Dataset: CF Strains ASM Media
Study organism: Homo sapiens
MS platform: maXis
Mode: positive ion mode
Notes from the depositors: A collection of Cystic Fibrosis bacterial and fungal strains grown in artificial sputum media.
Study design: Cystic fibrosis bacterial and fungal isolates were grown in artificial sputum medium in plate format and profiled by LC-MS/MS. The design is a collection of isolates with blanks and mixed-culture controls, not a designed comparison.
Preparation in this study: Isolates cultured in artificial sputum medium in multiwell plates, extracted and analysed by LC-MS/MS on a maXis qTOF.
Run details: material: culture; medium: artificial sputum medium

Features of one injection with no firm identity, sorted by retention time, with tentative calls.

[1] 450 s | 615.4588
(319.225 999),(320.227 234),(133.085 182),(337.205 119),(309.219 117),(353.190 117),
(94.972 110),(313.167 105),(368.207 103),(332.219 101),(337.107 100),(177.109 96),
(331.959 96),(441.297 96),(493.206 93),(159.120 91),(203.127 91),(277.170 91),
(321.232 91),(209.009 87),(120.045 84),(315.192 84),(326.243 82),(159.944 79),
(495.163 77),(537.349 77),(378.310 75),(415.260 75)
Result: Ion formula probably C36H64NaO6+. The call may need more than this one scan. (p = 0.62).
Assigned peaks: 441.297 C26H42NaO4+; 315.192 C18H28NaO3+; 313.167 C16H25O6+; 309.219 C20H30NaO+; 203.127 C10H19O4+

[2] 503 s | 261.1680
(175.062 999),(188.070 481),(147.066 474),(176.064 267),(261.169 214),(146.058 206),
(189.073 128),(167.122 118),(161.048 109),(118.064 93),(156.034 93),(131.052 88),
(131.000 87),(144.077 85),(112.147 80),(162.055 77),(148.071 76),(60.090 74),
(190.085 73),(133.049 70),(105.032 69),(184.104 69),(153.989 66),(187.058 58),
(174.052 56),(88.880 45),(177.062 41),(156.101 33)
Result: C16H22NO2+; most likely C16H21NO2 as [M+H]+. No structure assigned. The selected precursor is its M+1 isotope peak. (p = 0.82)

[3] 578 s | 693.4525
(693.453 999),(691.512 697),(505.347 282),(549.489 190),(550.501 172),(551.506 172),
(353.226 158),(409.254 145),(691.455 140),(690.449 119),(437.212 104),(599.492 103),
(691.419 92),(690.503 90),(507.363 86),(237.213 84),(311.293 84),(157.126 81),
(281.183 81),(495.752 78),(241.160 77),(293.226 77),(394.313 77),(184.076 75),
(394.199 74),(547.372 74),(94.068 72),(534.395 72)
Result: No formula scored well. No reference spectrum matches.

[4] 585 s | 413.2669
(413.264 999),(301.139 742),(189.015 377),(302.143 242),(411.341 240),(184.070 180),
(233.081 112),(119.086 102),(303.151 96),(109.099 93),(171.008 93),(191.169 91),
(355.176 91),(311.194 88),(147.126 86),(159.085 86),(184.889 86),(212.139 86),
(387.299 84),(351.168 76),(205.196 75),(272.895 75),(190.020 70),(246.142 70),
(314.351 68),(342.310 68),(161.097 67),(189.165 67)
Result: [M+Na]+ of C24H38O4; a weak lead is Dioctyl Phthalate, CCCCCCCCOC(=O)c1ccccc1C(=O)OCCCCCCCC or something close to it. Class: Benzene and substituted derivatives. (p = 0.52).
Assigned peaks: 413.264 C24H38NaO4+ precursor; 301.139 C16H22NaO4+; 205.196 C15H25+; 189.165 C14H21+; 189.015 C8H6NaO4+; 161.097 C11H13O+; 119.086 C9H11+
Ranked candidates for C24H38O4 [M+Na]+: Dioctyl Phthalate, CCCCCCCCOC(=O)c1ccccc1C(=O)OCCCCCCCC (0.32); Diisooctyl phthalate, CC(C)CCCCCOC(=O)c1ccccc1C(=O)OCCCCCC(C)C (0.11); CCCCCCC(C)OC(=O)c1ccccc1C(=O)OC(C)CCCCCC (0.04); 2-O-(2-ethylhexyl) 1-O-octyl benzene-1,2-dicarboxylate, CCCCCCCCOC(=O)c1ccccc1C(=O)OCC(CC)CCCC (0.04); not listed (0.49)

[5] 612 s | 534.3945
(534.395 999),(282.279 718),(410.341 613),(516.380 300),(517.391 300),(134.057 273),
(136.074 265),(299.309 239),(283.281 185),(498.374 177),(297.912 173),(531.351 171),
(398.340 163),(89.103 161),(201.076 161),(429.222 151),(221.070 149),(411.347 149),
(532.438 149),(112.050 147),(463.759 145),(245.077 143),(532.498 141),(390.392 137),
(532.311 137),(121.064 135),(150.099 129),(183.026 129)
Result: Losses from the precursor: 2 H2O to 498.374. No formula scored well. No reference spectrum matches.

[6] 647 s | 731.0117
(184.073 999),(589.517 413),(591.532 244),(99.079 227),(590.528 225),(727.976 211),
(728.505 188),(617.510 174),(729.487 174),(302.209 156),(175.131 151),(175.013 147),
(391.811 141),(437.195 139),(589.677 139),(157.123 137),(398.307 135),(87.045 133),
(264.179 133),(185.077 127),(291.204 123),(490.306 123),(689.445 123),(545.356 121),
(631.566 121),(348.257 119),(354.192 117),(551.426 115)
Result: By mass alone: 157.123 C9H17O2+, 87.045 C4H7O2+. No formula scored well. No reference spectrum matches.

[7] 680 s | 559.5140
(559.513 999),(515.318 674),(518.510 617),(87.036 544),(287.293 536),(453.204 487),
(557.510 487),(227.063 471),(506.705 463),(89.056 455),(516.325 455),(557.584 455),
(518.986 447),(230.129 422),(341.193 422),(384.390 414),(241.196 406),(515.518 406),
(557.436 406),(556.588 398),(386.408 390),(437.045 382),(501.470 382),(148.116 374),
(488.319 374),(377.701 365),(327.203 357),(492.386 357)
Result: Ion formula probably C34H68N2NaO2+. Another ion of the same compound would help confirm this. Some main peaks are unassigned, so the spectrum may be mixed.
